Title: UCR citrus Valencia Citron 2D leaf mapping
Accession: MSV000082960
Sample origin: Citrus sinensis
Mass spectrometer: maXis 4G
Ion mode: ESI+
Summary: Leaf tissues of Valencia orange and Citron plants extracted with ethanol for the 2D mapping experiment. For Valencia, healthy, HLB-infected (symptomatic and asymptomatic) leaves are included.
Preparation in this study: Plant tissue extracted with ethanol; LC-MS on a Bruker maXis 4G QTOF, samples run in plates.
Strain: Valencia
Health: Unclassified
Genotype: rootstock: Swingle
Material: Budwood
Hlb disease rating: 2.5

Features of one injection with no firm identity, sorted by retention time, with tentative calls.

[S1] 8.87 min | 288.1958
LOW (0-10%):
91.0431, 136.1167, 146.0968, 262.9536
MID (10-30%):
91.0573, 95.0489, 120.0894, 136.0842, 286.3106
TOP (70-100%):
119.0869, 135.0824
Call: Ion formula probably C18H26NO2+. Some main peaks are unassigned, so the spectrum may be mixed.

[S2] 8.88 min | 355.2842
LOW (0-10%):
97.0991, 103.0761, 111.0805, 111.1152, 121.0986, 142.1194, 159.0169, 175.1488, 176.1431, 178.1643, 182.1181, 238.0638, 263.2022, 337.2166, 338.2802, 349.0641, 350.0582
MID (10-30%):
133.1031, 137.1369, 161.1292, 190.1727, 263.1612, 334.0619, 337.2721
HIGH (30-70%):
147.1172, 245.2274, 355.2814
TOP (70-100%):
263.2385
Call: Likely the lipid MG 18:2 (C21H38O4, [M+H]+).
Assigned peaks: 103.0761: C5H11O2+; 111.0805: C7H11O+; 147.1172: C11H15+; 175.1488: C13H19+; 245.2274: C18H29+; 263.2385: C18H31O+; 337.2721: C21H37O3+; 355.2814: C21H39O4+ (precursor)

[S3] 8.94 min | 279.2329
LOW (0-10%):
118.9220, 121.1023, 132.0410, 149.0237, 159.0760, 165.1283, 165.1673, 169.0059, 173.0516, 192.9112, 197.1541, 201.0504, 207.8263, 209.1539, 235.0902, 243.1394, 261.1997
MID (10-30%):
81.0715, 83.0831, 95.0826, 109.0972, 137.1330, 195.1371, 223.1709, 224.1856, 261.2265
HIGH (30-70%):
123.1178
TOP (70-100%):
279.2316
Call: Ion formula C18H31O2+; adduct and structure open.

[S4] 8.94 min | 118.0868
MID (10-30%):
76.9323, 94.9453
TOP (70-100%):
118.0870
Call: Ion formula probably C5H12NO2+.

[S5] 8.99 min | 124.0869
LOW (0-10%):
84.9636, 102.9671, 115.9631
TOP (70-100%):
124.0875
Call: Ion formula probably C6H10N3+.

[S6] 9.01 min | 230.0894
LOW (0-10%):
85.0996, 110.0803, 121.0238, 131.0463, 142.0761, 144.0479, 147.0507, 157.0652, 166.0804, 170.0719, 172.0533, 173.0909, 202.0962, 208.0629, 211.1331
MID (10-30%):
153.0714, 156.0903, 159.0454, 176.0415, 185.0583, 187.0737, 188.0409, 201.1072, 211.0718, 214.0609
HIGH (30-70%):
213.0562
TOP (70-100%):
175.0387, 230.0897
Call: Ion C14H13O3+, likely [M+H]+ of C14H12O3; structure open. What was isolated is the M+1 isotope of that ion.

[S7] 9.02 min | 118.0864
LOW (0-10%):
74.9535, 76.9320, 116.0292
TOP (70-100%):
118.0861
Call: Ion formula probably C5H12NO2+.

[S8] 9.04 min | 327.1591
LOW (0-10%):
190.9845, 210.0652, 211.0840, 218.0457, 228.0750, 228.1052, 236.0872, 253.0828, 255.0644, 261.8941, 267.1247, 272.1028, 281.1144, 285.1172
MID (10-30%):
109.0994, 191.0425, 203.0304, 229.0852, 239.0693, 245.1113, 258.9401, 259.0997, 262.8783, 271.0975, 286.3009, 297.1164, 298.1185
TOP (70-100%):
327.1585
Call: Ion C20H23O4+, likely [M+H]+ of C20H22O4; structure open.

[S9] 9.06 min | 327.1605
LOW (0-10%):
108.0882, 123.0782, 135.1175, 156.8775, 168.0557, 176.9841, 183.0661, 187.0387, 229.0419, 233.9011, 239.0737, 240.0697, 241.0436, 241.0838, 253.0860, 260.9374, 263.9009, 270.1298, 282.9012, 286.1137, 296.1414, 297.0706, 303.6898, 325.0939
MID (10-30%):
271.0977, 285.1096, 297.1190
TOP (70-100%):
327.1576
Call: Ion formula probably C20H23O4+.

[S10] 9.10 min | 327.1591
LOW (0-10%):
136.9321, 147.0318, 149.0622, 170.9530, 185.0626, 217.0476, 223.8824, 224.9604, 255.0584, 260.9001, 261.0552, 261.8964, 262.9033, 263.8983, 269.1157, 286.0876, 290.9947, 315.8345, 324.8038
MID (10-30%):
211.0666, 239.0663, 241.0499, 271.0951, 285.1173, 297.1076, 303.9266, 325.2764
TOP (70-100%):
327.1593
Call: Ion formula probably C20H23O4+. A better scan would help confirm this.

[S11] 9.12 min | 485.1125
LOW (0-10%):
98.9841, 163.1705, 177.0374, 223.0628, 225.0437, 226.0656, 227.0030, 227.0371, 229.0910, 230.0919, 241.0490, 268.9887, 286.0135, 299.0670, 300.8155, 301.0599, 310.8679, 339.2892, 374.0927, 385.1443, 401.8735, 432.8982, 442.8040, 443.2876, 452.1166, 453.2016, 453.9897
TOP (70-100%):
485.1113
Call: Ion formula probably C23H21F3N2NaO3S+. Another ion of the same compound would help confirm this.

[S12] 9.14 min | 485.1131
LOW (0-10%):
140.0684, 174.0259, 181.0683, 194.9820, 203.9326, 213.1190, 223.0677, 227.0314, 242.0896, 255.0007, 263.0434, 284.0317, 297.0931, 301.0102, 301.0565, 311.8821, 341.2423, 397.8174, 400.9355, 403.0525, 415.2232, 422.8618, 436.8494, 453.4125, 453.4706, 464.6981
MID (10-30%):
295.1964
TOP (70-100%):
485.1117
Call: Ion formula probably C23H21F3N2NaO3S+. Another ion of the same compound would help confirm this.

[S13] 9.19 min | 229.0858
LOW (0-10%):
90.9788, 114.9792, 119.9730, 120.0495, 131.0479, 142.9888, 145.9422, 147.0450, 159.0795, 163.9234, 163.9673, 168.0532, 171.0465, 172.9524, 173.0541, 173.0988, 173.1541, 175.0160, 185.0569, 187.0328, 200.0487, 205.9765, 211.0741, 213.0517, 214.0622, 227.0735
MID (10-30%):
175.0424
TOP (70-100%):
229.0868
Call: Ion formula probably C14H13O3+.

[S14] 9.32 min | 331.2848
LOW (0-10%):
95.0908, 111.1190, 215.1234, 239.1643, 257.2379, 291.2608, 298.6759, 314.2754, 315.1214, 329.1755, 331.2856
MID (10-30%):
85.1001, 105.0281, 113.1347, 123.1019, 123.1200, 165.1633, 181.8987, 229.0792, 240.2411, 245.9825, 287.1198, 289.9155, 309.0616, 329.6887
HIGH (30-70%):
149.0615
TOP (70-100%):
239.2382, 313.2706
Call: Ion C19H39O4+, likely [M+H]+ of C19H38O4; structure open.

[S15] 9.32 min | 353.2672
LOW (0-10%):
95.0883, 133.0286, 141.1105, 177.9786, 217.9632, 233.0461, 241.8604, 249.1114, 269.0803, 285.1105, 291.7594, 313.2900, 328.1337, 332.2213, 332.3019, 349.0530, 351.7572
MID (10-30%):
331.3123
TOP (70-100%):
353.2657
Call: Ion formula C19H38NaO4+; adduct and structure open. Another ion of the same compound would help confirm this.
